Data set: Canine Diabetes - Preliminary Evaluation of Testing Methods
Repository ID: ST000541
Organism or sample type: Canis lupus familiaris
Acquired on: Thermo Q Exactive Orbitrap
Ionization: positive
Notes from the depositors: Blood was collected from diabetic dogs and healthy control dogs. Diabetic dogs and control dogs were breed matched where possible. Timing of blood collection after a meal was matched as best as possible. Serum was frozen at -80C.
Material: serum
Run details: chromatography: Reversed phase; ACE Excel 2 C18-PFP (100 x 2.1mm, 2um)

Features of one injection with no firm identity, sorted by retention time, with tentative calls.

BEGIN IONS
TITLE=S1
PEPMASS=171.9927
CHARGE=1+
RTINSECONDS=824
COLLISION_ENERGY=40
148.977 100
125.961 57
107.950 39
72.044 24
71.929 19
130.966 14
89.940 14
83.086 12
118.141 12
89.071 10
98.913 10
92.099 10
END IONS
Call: Likely iron adduct ion: FeC4H8N2O2+. (p = 0.90)

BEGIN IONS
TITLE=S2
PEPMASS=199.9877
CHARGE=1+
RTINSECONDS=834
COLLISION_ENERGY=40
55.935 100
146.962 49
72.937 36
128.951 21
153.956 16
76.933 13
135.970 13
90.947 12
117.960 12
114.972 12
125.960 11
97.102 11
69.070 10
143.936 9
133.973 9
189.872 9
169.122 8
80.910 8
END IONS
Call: Likely inorganic or metal-containing ion. (p = 0.80)

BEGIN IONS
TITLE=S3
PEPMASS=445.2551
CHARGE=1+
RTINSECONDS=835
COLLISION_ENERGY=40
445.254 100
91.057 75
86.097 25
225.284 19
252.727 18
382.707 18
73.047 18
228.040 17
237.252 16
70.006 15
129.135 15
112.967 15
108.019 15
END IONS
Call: Not annotated.

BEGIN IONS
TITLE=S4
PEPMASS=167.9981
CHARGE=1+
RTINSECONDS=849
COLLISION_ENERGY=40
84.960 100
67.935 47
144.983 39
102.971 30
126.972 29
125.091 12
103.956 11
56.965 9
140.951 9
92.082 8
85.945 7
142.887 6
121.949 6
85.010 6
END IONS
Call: Likely inorganic or metal-containing ion. (p = 0.80)

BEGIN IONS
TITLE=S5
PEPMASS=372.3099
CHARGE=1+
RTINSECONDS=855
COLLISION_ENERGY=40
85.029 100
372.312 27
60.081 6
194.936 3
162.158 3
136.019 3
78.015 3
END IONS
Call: Ion formula probably C21H42NO4+. (p = 0.88).
Peak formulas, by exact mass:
60.081 C3H10N+
85.029 C4H5O2+
372.312 C21H42NO4+ (precursor)

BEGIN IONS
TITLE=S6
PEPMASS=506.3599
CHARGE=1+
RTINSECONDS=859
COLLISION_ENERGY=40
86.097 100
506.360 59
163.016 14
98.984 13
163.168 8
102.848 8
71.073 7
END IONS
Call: Ion formula probably C26H53NO6P+. (p = 0.67).
Peak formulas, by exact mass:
86.097 C5H12N+
98.984 H4O4P+
163.016 C5H8O4P+
506.360 C26H53NO6P+ (precursor)

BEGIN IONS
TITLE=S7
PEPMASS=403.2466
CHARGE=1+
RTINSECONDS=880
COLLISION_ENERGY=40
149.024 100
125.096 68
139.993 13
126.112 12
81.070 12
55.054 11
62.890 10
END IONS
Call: C24H35O5+; most likely C24H34O5 as [M+H]+. No structure assigned. Likely class: Benzene and substituted derivatives. This scan alone may not settle the call. (p = 0.80).
Peak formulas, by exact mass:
55.054 C4H7+
81.070 C6H9+
125.096 C8H13O+
149.024 C8H5O3+

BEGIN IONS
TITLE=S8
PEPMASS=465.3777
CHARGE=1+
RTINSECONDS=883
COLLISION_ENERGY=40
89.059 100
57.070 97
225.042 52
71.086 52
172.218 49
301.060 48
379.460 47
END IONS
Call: Ion formula probably C25H53O7+. This ion alone may not settle the call. (p = 0.78).
Peak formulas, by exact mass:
57.070 C4H9+
71.086 C5H11+

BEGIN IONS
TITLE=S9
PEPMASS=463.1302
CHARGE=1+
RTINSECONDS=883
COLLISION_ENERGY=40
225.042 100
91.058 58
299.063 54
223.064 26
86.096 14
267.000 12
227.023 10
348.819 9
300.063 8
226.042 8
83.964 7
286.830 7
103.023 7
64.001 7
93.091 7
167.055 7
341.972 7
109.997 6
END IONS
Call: Ion formula probably C23H22F3N2O3S+. This scan alone may not settle the call. (p = 0.87).
Peak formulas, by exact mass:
86.096 C5H12N+
91.058 C4H11S+

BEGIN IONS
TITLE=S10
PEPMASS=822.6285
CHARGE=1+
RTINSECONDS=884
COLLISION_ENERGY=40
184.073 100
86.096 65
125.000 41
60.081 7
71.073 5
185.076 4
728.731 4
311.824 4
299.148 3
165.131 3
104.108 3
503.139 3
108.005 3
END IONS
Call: No annotation.

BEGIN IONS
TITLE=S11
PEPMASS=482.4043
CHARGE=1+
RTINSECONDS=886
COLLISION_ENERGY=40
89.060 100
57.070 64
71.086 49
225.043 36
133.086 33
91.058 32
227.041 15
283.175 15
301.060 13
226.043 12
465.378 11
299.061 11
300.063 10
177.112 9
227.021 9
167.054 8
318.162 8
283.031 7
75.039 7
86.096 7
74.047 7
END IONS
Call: C25H56NO7+; most likely C25H52O7 as [M+NH4]+. No structure assigned. This scan alone may not settle the call. (p = 0.92).
Structure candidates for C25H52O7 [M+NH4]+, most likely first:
CCCCCCCCCCCCCOCCOCCOCCOCCOCCOCCO: 0.43
something else: 0.57
Peak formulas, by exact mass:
57.070 C4H9+
71.086 C5H11+
167.054 C5H11O6+
283.175 C12H27O7+ loss of C13H29N
465.378 C25H53O7+ loss of NH3

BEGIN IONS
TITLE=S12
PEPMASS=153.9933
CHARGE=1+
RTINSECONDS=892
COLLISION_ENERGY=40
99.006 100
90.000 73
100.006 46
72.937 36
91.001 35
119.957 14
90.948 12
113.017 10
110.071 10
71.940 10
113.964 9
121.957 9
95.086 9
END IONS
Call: Not annotated.

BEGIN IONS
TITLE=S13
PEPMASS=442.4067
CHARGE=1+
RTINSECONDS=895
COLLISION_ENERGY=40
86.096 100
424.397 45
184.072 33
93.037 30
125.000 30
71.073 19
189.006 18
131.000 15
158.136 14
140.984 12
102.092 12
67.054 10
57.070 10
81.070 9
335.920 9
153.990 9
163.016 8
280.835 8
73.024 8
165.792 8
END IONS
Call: Precursor loses H2O to 424.397.

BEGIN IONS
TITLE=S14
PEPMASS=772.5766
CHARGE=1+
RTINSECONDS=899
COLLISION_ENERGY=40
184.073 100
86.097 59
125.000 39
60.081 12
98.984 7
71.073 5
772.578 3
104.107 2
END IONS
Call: No confident match or formula.

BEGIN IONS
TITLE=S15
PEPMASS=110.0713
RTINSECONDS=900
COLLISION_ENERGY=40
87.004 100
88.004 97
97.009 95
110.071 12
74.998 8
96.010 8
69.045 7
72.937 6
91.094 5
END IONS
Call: Ion formula C5H8N3+; adduct and structure open. This scan alone may not settle the call. Much of the strong signal is not assigned to this ion. The spectrum may be mixed.
